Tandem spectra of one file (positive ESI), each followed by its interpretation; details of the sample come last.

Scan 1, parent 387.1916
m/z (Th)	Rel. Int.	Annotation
101.0594	132
175.0153	1158
227.0468	120
231.0779	764
275.0678	865
331.1300	10000	C18H15N6O+
387.1929	1215	C22H23N6O+ (precursor)
-> Best ion formula, uncertain: C22H23N6O+. May be an in-source fragment. RT = 275 s

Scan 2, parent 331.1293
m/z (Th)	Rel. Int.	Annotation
101.0595	585	C5H9O2+
175.0153	6064	C6H8O4P+
181.0260	164
227.0468	549	C10H12O4P+
231.0780	1949	C10H16O4P+
275.0678	1770	C11H16O6P+
331.1302	10000	C15H24O6P+ (precursor)
-> Best ion formula, uncertain: C15H24O6P+. RT = 279 s.
Ranked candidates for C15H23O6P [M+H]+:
  CCCCOP(=O)(OCC1(CO)COC1)Oc1ccccc1 (in silico) 15%
  other 85%

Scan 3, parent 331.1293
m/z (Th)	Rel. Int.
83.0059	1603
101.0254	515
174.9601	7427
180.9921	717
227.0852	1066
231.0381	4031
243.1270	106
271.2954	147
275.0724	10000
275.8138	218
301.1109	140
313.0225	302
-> Best ion formula, uncertain: C18H15N6O+. May be an in-source fragment. Much of the strong signal is not assigned to this ion. RT = 279 s

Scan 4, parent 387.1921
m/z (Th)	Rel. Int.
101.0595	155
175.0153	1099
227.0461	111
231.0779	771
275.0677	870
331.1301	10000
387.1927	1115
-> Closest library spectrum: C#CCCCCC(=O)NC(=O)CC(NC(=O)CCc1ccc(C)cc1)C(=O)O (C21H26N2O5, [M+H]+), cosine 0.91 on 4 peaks; too weak to name it. Ranked ion formulas (unconfirmed): C19H32O6P+ 0.32. Precursor loses C4H8 to 331.1301. RT = 287 s

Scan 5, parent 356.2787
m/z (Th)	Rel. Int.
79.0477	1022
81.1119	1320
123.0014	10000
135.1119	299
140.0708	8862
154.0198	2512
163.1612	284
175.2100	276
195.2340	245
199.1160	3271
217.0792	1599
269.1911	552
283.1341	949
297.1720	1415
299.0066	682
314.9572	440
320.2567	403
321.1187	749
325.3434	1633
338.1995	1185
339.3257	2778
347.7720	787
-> Best ion formula, uncertain: C20H38NO4+. This scan alone may not settle the call. Much of the strong signal is not assigned to this ion. RT = 288 s

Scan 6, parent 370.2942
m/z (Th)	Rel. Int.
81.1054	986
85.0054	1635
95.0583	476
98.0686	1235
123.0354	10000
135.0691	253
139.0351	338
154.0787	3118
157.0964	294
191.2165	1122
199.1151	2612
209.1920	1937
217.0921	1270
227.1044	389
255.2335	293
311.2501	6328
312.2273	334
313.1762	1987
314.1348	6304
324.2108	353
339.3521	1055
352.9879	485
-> Best ion formula, uncertain: C21H40NO4+. This scan alone may not settle the call. Much of the strong signal is not assigned to this ion. RT = 291 s

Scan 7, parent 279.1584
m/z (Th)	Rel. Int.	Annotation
95.0849	1265	C7H11+
97.8594	213
105.1341	199
109.1009	972	C8H13+
121.1011	370
123.1166	542	C9H15+
135.1161	367
137.1325	363
147.1166	324
149.0231	10000	C8H5O3+
149.1335	284
158.9036	260
161.1325	269
163.1127	301
173.1337	335
195.1380	301
220.9709	560
223.1683	286
243.2099	337
261.2194	778
264.8163	212
276.1195	180
-> Ion C16H23O4+, likely [M+H]+ of C16H22O4; structure open. RT = 292 s.
Ranked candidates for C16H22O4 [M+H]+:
  Dibutyl phthalate, CCCCOC(=O)c1ccccc1C(=O)OCCCC 30%
  Diisobutyl phthalate, CC(C)COC(=O)c1ccccc1C(=O)OCC(C)C 7%
  MEHP, CCCCC(CC)COC(=O)c1ccccc1C(=O)O 5%
  other 58%

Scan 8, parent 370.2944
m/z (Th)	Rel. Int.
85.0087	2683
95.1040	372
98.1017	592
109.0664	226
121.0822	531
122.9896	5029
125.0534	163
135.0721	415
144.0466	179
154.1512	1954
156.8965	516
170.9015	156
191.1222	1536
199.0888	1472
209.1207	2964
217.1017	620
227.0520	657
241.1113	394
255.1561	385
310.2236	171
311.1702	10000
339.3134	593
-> Best ion formula, uncertain: C21H40NO4+. This scan alone may not settle the call. Much of the strong signal is not assigned to this ion. RT = 301 s

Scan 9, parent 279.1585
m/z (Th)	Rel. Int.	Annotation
93.0685	248
95.0851	914	C7H11+
109.1009	984	C8H13+
121.1012	370
123.1166	701	C9H15+
137.1320	587	C10H17+
149.0232	10000	C8H5O3+
149.1344	297
173.0826	203
173.1316	268
195.1366	315
209.1535	236
220.9711	408
238.7593	190
261.2207	1006
-> Tentatively Dibutyl phthalate, CCCCOC(=O)c1ccccc1C(=O)OCCCC or a related isomer (C16H22O4, [M+H]+). RT = 302 s.
Ranked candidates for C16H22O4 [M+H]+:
  Dibutyl phthalate, CCCCOC(=O)c1ccccc1C(=O)OCCCC 50%
  Diisobutyl phthalate, CC(C)COC(=O)c1ccccc1C(=O)OCC(C)C 7%
  MEHP, CCCCC(CC)COC(=O)c1ccccc1C(=O)O 5%
  other 38%

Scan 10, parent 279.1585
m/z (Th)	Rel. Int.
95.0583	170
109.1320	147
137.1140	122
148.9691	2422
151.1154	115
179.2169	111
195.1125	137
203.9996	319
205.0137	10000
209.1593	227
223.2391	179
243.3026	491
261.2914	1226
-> Composition C16H23O4+; not identified further. This scan alone may not settle the call. Much of the strong signal is not assigned to this ion. RT = 303 s

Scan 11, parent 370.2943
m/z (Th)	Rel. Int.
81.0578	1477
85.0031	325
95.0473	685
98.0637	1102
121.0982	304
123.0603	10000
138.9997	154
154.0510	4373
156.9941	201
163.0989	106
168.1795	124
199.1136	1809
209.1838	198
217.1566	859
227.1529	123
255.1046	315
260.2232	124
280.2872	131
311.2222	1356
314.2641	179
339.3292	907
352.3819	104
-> Best ion formula, uncertain: C21H40NO4+. This scan alone may not settle the call. RT = 311 s

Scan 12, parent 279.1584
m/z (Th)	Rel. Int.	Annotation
91.9495	183
95.0851	823	C7H11+
109.1011	795	C8H13+
121.1027	250
123.1172	519	C9H15+
137.1329	276
141.8371	199
149.0232	10000	C8H5O3+
212.7525	177
220.9709	429
261.2210	365
-> Tentatively Dibutyl phthalate, CCCCOC(=O)c1ccccc1C(=O)OCCCC or a related isomer (C16H22O4, [M+H]+). Likely class: Benzene and substituted derivatives. RT = 313 s.
Ranked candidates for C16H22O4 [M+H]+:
  Dibutyl phthalate, CCCCOC(=O)c1ccccc1C(=O)OCCCC 51%
  Diisobutyl phthalate, CC(C)COC(=O)c1ccccc1C(=O)OCC(C)C 7%
  MEHP, CCCCC(CC)COC(=O)c1ccccc1C(=O)O 5%
  other 37%

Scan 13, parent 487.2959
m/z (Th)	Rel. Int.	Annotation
263.0465	106
319.1088	1808	C17H20O4P+
371.1635	155
375.1715	10000	C21H28O4P+
431.2338	1495	C25H36O4P+
-> Tentatively CC(C)(C)c1cc2c(c(C(C)(C)C)c1)OP(=O)(O)Oc1c(cc(C(C)(C)C)cc1C(C)(C)C)C2 (C29H43O4P, [M+H]+). RT = 317 s.
Ranked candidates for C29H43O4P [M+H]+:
  CC(C)(C)c1cc2c(c(C(C)(C)C)c1)OP(=O)(O)Oc1c(cc(C(C)(C)C)cc1C(C)(C)C)C2 53%
  CC(C)(C)c1ccc2c(C(C)(C)C)c1Cc1c(C(C)(C)C)ccc(c1C(C)(C)C)OP(=O)(O)O2 4%
  COP1(=O)Oc2c(cc(C(C)(C)C)cc2C(C)(C)C)-c2cc(C(C)(C)C)cc(C(C)(C)C)c2O1 4%
  CC(C)(C)c1cc2c(c(C(C)(C)C)c1)Cc1c(cc(C(C)(C)C)cc1C(C)(C)C)OP(=O)(O)O2 4%
  other 35%

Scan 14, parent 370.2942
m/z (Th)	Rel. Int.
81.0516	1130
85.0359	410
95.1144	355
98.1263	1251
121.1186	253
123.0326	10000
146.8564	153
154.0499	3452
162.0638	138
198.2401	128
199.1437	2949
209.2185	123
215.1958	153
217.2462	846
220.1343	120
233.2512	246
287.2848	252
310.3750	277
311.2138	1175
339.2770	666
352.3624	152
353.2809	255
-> Best ion formula, uncertain: C21H40NO4+. This scan alone may not settle the call. RT = 321 s

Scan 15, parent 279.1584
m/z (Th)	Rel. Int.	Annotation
95.0851	867	C7H11+
109.1010	774	C8H13+
123.1166	345
137.1326	357
149.0232	10000	C8H5O3+
191.1079	210
191.8317	166
220.9694	451
243.2111	187
261.1871	278
261.2212	293
-> Tentatively Dibutyl phthalate, CCCCOC(=O)c1ccccc1C(=O)OCCCC or a related isomer (C16H22O4, [M+H]+). Likely class: Benzene and substituted derivatives. RT = 322 s.
Ranked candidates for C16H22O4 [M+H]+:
  Dibutyl phthalate, CCCCOC(=O)c1ccccc1C(=O)OCCCC 51%
  Diisobutyl phthalate, CC(C)COC(=O)c1ccccc1C(=O)OCC(C)C 7%
  MEHP, CCCCC(CC)COC(=O)c1ccccc1C(=O)O 5%
  other 37%

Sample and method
Sample origin: Homo sapiens
MS platform: LTQ Velos ETD
Study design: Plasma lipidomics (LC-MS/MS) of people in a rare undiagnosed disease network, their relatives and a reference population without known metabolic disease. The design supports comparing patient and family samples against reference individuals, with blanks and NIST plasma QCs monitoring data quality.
Sample metadata: method: LC-MS/MS lipidomics positive mode; material: blood plasma; clinical group: undiagnosed disease network participant (proband or relative)
Title: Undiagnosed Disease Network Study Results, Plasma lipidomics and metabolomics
